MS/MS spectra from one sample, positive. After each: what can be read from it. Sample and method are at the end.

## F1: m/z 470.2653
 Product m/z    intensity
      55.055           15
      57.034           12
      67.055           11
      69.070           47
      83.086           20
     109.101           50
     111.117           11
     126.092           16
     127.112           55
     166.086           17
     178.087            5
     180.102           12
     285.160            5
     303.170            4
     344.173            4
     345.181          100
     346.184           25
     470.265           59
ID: Best ion formula, uncertain: C26H36N3O5+. Possibly formed in the source. (p = 0.78). It comes off at 195 s.
Peaks: 470.265: C26H36N3O5+ precursor; 345.181: C19H25N2O4+ (C7H11NO lost); 303.170: C17H23N2O3+ (C9H13NO2 lost); 285.160: C17H21N2O2+ (C9H15NO3 lost); 180.102: C10H14NO2+; 178.087: C10H12NO2+; 166.086: C9H12NO2+; 127.112: C8H15O+; 126.092: C7H12NO+; 111.117: C8H15+; 109.101: C8H13+; 83.086: C6H11+; 69.070: C5H9+; 67.055: C5H7+; 57.034: C3H5O+; 55.055: C4H7+

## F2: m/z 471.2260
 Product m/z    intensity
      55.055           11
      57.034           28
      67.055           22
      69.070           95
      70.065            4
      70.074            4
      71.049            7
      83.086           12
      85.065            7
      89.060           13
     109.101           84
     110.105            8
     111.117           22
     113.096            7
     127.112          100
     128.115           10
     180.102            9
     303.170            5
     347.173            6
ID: Best ion formula, uncertain: C20H39O10S+. This ion alone may not settle the call. (p = 0.64). It comes off at 189 s.
Peaks: 127.112: C8H15O+; 113.096: C7H13O+; 111.117: C8H15+; 109.101: C8H13+; 89.060: C4H9O2+; 85.065: C5H9O+; 83.086: C6H11+; 71.049: C4H7O+; 69.070: C5H9+; 67.055: C5H7+; 57.034: C3H5O+; 55.055: C4H7+

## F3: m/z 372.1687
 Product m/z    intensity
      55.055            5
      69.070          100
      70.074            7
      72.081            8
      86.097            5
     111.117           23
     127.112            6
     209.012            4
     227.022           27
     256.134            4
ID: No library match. Candidate ion formulas, none certain: C14H30NO8S+ (score 0.23, explains 72%). Small ions: 127.112 C8H15O+, 111.117 C8H15+, 72.081 C4H10N+, 69.070 C5H9+, 55.055 C4H7+. It comes off at 190 s.

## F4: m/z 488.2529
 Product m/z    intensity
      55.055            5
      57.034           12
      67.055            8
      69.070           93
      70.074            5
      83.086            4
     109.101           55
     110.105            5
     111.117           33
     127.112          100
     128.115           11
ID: Best ion formula, uncertain: C20H42NO10S+. This ion alone may not settle the call. (p = 0.70). It comes off at 191 s.
Peaks: 127.112: C8H15O+; 111.117: C8H15+; 109.101: C8H13+; 83.086: C6H11+; 69.070: C5H9+; 67.055: C5H7+; 57.034: C3H5O+; 55.055: C4H7+

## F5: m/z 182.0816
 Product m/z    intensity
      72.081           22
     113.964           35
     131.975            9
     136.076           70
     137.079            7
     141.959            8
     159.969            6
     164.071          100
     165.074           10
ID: Likely formula C9H11NO3 ([M+H]+, ion C9H12NO3+). (p = 0.89). It comes off at 197 s.
Peaks: 164.071: C9H10NO2+ (H2O lost); 136.076: C8H10NO+ (CH2O2 lost)

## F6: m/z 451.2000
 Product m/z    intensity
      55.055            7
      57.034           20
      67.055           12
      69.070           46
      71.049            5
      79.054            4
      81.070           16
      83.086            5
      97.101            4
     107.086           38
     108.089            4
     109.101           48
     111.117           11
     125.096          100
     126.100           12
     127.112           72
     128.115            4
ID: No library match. Candidate ion formulas, none certain: C20H35O9S+ (score 0.21, explains 88%). Small ions: 127.112 C8H15O+, 125.096 C8H13O+, 111.117 C8H15+, 109.101 C8H13+, 107.086 C8H11+, 83.086 C6H11+, 81.070 C6H9+, 71.049 C4H7O+, 69.070 C5H9+, 67.055 C5H7+, 57.034 C3H5O+, 55.055 C4H7+. It comes off at 190 s.

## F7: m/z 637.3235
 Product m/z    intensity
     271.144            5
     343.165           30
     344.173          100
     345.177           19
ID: Likely formula C17H22N2O4 ([2M+H]+, ion C34H45N4O8+). This ion alone may not settle the call. (p = 0.87). It comes off at 190 s.
Peaks: 344.173: C19H24N2O4+•; 343.165: C19H23N2O4+; 271.144: C16H19N2O2+

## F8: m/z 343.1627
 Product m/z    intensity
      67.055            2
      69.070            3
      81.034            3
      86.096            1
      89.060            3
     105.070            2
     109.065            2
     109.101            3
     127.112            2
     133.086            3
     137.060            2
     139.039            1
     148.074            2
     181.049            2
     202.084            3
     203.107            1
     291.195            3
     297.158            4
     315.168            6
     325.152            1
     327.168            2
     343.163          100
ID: Best ion formula, uncertain: C17H24N2NaO4+. (p = 0.83). It comes off at 199 s.
Chance of each structure for C17H24N2O4 [M+Na]+: COc1ccc(CCNC(=O)C(=O)N2CCCCC2)cc1OC (0.15); 3,5-bis(pentanoylamino)benzoic acid, CCCCC(=O)Nc1cc(NC(=O)CCCC)cc(C(=O)O)c1 (0.03); COc1ccc(C(=O)NCC(=O)N2CCCC(C)C2)cc1OC (0.03); other (0.79)
Peaks: 343.163: C17H24N2NaO4+ precursor; 325.152: C17H22N2NaO3+ (H2O lost); 315.168: C16H24N2NaO3+ (CO lost); 297.158: C16H22N2NaO2+ (CH2O2 lost); 203.107: C13H15O2+ (C4H9N2NaO2 lost); 202.084: C10H13NNaO2+ (C7H11NO2 lost); 181.049: C9H9O4+ (C8H15N2Na lost); 148.074: C7H11NNaO+ (C10H13NO3 lost); 139.039: C7H7O3+; 137.060: C8H9O2+; 127.112: C8H15O+; 109.101: C8H13+; 109.065: C7H9O+; 105.070: C8H9+; 86.096: C5H12N+; 81.034: C5H5O+; 69.070: C5H9+; 67.055: C5H7+

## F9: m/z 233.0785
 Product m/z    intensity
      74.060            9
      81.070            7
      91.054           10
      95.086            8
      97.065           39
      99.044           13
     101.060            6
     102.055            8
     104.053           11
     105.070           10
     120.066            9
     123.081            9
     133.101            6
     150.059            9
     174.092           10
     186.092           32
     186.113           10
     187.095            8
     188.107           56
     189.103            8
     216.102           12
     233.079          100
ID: Best ion formula, uncertain: C11H14NaO4+. This scan alone may not settle the call. It comes off at 193 s.

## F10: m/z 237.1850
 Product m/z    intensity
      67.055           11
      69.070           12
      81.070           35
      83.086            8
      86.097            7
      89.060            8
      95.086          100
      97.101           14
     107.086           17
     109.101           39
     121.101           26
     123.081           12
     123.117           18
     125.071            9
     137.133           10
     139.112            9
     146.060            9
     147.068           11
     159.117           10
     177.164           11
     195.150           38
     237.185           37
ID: Likely formula C15H24O2 ([M+H]+, ion C15H25O2+). (p = 0.84). It comes off at 192 s.
Peaks: 237.185: C15H25O2+ precursor; 177.164: C13H21+ (C2H4O2 lost); 159.117: C12H15+ (C3H10O2 lost); 139.112: C9H15O+ (C6H10O lost); 137.133: C10H17+ (C5H8O2 lost); 123.117: C9H15+ (C6H10O2 lost); 123.081: C8H11O+ (C7H14O lost); 121.101: C9H13+ (C6H12O2 lost); 109.101: C8H13+ (C7H12O2 lost); 107.086: C8H11+ (C7H14O2 lost); 97.101: C7H13+ (C8H12O2 lost); 95.086: C7H11+ (C8H14O2 lost); 83.086: C6H11+ (C9H14O2 lost); 81.070: C6H9+ (C9H16O2 lost); 69.070: C5H9+ (C10H16O2 lost); 67.055: C5H7+ (C10H18O2 lost)

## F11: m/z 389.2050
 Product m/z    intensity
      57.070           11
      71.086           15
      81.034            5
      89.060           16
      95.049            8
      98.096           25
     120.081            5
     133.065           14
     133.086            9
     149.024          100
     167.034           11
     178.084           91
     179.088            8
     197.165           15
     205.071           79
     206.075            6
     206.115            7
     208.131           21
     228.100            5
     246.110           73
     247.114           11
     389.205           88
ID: Best ion formula, uncertain: C19H30N2NaO5+. (p = 0.51). It comes off at 199 s.
Peaks: 389.205: C19H30N2NaO5+ precursor; 246.110: C12H17NNaO3+ (C7H13NO2 lost); 228.100: C12H15NNaO2+ (C7H15NO3 lost); 208.131: C10H19NNaO2+ (C9H11NO3 lost); 206.115: C10H17NNaO2+ (C9H13NO3 lost); 205.071: C9H12NNaO3+•; 197.165: C11H21N2O+ (C8H9NaO4 lost); 178.084: C8H13NNaO2+; 167.034: C8H7O4+; 149.024: C8H5O3+; 133.065: C9H9O+; 120.081: C8H10N+; 98.096: C6H12N+; 95.049: C6H7O+; 81.034: C5H5O+; 71.086: C5H11+; 57.070: C4H9+

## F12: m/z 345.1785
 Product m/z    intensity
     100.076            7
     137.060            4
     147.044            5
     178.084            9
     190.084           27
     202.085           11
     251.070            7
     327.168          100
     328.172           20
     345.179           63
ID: Best ion formula, uncertain: C17H26N2NaO4+. This scan alone may not settle the call. (p = 0.70). It comes off at 188 s.
Peaks: 345.179: C17H26N2NaO4+ precursor; 327.168: C17H24N2NaO3+ (H2O lost); 202.085: C10H13NNaO2+ (C7H13NO2 lost); 190.084: C9H13NNaO2+ (C8H13NO2 lost); 178.084: C8H13NNaO2+ (C9H13NO2 lost); 147.044: C9H7O2+ (C8H19N2NaO2 lost); 137.060: C8H9O2+; 100.076: C5H10NO+

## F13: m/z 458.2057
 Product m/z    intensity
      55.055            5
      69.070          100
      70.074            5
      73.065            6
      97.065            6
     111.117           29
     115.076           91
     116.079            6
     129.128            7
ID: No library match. Candidate ion formulas, none certain: C18H36NO10S+ (score 0.23, explains 82%). Small ions: 129.128 C8H17O+, 115.076 C6H11O2+, 111.117 C8H15+, 97.065 C6H9O+, 73.065 C4H9O+, 69.070 C5H9+, 55.055 C4H7+. It comes off at 201 s.

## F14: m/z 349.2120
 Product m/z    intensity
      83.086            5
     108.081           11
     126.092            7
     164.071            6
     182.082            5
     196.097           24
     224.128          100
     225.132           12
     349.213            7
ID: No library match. Candidate ion formulas, none certain: C19H29N2O4+ (score 0.90, explains 88%). Top candidate: [M+H]+ of C19H28N2O4. Under C19H29N2O4+: fragment formulas: 224.128 C12H18NO3+, 196.097 C10H14NO3+, 182.082 C9H12NO3+, 164.071 C9H10NO2+, 126.092 C7H12NO+, 108.081 C7H10N+, 83.086 C6H11+. It comes off at 200 s.

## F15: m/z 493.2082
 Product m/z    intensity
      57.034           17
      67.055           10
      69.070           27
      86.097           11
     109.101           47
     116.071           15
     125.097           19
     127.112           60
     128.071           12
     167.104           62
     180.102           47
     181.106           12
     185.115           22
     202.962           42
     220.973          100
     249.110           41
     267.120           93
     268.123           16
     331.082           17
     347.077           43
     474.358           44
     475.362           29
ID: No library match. No confident formula. Small ions: 128.071 C6H10NO2+, 127.112 C8H15O+, 125.097 C8H13O+, 116.071 C5H10NO2+, 109.101 C8H13+, 86.097 C5H12N+, 69.070 C5H9+, 67.055 C5H7+, 57.034 C3H5O+. It comes off at 198 s.

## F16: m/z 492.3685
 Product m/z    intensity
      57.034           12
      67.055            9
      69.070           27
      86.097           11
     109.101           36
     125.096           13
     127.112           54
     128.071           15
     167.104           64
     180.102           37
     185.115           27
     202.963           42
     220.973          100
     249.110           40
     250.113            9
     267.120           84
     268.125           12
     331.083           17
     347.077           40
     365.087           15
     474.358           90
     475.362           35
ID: Best ion formula, uncertain: C29H50NO5+. It comes off at 198 s.

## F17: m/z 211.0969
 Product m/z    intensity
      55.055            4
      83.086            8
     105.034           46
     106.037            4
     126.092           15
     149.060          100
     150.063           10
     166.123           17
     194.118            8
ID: [M+H]+ of C11H14O4, probably 2-(2-Hydroxyethoxy)ethyl benzoate, O=C(OCCOCCO)c1ccccc1. Class: Benzene and substituted derivatives. (p = 0.73). It comes off at 193 s.
Chance of each structure for C11H14O4 [M+H]+: 2-(2-Hydroxyethoxy)ethyl benzoate, O=C(OCCOCCO)c1ccccc1 (0.73); other (0.27)
Peaks: 149.060: C9H9O2+ (*CCOC(=O)c1ccccc1); 105.034: C7H5O+ benzoyl; 83.086: C6H11+ (C5H4O4 lost); 55.055: C4H7+ (C7H8O4 lost)

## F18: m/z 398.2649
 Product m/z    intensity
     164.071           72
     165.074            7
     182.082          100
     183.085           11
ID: Best ion formula, uncertain: C20H36N3O5+. This ion alone may not settle the call. (p = 0.63). It comes off at 200 s.
Peaks: 182.082: C9H12NO3+; 164.071: C9H10NO2+

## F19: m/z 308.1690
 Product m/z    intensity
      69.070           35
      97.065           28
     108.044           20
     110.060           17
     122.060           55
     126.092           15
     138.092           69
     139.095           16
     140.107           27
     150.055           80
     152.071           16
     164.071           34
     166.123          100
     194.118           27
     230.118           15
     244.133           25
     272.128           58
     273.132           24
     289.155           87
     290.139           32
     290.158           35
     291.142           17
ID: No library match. No confident formula. Losses from the precursor: NH3 to 291.142. Small ions: 166.123 C10H16NO+, 152.071 C8H10NO2+, 140.107 C8H14NO+, 138.092 C8H12NO+, 126.092 C7H12NO+, 122.060 C7H8NO+, 110.060 C6H8NO+, 108.044 C6H6NO+, 97.065 C6H9O+, 69.070 C5H9+. It comes off at 193 s.

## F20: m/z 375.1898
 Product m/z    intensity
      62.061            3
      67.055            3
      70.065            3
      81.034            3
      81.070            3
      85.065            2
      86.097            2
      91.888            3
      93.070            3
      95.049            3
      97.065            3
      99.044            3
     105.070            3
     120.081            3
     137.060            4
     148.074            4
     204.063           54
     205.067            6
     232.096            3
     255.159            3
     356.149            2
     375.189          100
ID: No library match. No confident formula. Small ions: 137.060 C8H9O2+, 105.070 C8H9+, 81.034 C5H5O+, 70.065 C4H8N+. It comes off at 198 s.

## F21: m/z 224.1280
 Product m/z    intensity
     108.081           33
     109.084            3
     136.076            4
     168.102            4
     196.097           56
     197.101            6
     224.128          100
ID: Best ion formula, uncertain: C12H18NO3+. (p = 0.62). It comes off at 200 s.
Peaks: 224.128: C12H18NO3+ precursor; 196.097: C10H14NO3+ (C2H4 lost); 168.102: C9H14NO2+ (C3H4O lost); 136.076: C8H10NO+ (C4H8O2 lost); 108.081: C7H10N+ (C5H8O3 lost)

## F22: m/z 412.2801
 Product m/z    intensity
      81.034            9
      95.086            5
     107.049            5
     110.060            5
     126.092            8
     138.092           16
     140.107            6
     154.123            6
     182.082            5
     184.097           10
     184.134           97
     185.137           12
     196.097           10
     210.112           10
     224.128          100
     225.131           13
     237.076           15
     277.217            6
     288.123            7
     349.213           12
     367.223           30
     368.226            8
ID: Likely formula C21H34N2O5 ([M+NH4]+, ion C21H38N3O5+). (p = 0.80). It comes off at 201 s.
Peaks: 367.223: C19H31N2O5+ (C2H7N lost); 349.213: C19H29N2O4+ (C2H9NO lost); 277.217: C18H29O2+ (C3H9N3O3 lost); 224.128: C12H18NO3+ (C9H20N2O2 lost); 210.112: C11H16NO3+; 196.097: C10H14NO3+; 184.134: C10H18NO2+; 184.097: C9H14NO3+; 182.082: C9H12NO3+; 154.123: C9H16NO+; 140.107: C8H14NO+; 138.092: C8H12NO+; 126.092: C7H12NO+; 110.060: C6H8NO+; 107.049: C7H7O+; 95.086: C7H11+; 81.034: C5H5O+
